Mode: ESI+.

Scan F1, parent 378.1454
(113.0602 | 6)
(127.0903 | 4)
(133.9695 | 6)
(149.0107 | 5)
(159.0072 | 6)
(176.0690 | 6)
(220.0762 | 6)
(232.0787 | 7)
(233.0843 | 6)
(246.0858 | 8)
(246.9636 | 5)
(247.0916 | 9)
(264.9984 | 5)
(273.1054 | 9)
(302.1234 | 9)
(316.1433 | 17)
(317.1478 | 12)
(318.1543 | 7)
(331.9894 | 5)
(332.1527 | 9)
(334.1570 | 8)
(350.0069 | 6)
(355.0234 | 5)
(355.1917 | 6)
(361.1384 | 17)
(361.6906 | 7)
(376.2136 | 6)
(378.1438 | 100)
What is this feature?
Composition C18H21FN3O5+; not identified further. A better scan would help confirm this. It comes off at 3.0 min.

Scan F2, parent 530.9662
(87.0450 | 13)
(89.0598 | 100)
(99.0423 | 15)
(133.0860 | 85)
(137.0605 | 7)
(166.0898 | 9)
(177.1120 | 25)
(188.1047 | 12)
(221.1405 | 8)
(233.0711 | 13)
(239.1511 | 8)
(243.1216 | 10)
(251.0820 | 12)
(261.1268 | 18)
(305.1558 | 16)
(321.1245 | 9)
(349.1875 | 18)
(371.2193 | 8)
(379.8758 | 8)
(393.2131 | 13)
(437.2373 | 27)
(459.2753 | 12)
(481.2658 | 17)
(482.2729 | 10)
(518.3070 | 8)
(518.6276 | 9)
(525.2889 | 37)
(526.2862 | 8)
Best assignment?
Low-mass fragments fit 133.0860 C6H13O3+, 89.0598 C4H9O2+. It comes off at 3.8 min.

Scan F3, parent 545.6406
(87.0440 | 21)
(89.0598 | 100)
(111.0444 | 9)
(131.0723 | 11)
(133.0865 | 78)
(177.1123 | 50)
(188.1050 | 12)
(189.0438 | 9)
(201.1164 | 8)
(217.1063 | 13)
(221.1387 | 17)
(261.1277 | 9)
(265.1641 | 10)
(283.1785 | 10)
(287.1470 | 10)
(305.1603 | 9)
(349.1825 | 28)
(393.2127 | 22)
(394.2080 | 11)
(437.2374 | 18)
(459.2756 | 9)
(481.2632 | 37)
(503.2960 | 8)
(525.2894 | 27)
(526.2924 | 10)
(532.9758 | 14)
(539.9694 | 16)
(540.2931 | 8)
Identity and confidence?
Low-mass fragments fit 133.0865 C6H13O3+, 111.0444 C6H7O2+, 89.0598 C4H9O2+, 87.0440 C4H7O2+. It comes off at 3.8 min.

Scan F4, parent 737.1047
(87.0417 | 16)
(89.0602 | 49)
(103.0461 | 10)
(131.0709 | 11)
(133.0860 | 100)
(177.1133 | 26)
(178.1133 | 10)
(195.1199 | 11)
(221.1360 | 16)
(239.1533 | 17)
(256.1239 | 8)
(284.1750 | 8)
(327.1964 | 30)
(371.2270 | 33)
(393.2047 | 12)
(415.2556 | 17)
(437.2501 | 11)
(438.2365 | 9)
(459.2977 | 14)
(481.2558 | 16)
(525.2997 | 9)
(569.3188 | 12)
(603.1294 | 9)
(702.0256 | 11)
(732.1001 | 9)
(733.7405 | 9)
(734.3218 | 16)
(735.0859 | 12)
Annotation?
Low-mass fragments fit 133.0860 C6H13O3+, 131.0709 C6H11O3+, 89.0602 C4H9O2+. It comes off at 3.9 min.

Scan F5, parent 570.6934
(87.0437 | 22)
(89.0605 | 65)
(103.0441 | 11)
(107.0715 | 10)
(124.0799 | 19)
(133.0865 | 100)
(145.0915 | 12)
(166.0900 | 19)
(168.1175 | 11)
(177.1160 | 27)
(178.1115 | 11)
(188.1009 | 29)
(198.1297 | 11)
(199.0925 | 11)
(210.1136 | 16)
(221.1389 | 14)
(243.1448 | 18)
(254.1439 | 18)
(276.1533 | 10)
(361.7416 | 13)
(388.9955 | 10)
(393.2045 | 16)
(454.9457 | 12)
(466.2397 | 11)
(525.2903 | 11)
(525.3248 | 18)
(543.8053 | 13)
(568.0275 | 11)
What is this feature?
Low-mass fragments fit 133.0865 C6H13O3+, 89.0605 C4H9O2+, 87.0437 C4H7O2+. It comes off at 4.1 min.

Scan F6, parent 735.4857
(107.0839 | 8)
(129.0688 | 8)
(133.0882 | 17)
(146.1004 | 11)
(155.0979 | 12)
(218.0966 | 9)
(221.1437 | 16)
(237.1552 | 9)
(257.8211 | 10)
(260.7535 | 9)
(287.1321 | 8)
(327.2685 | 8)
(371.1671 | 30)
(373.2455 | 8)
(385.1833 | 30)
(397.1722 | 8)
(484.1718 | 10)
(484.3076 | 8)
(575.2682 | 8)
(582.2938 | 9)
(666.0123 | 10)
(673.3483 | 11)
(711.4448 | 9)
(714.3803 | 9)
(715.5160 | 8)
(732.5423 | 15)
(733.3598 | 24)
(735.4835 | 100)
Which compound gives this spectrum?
Low-mass fragments fit 129.0688 C10H9+. It comes off at 5.8 min.

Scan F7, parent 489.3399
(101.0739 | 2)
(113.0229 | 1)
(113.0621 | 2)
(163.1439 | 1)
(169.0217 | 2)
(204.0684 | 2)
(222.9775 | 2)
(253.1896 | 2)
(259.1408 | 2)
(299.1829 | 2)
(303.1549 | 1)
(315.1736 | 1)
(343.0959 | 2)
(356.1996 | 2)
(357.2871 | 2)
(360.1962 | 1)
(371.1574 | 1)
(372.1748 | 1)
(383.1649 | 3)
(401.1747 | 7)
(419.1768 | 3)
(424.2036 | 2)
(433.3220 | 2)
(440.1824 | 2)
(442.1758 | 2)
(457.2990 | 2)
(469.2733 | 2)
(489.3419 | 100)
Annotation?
Best ion formula, uncertain: C24H50NaO8+. Another ion of the same compound would help confirm this. It comes off at 6.0 min.

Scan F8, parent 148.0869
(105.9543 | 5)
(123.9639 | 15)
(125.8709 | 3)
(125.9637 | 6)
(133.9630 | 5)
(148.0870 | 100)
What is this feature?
Best ion formula, uncertain: C8H10N3+. It comes off at 9.4 min.

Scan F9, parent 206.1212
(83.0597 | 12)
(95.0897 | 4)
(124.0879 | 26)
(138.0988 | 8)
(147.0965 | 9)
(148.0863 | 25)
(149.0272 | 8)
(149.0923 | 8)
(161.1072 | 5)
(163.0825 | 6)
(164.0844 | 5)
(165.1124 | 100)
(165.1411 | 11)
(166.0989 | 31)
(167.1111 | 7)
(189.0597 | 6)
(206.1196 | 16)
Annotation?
No confident match or formula. It comes off at 9.4 min.

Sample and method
Source: Homo sapiens
Instrument: maXis
Study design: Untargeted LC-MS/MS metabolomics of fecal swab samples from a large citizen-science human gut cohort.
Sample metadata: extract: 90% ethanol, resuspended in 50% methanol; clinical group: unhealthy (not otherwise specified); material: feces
Data set: AmericanGut3K dataset
Keywords: Fecal
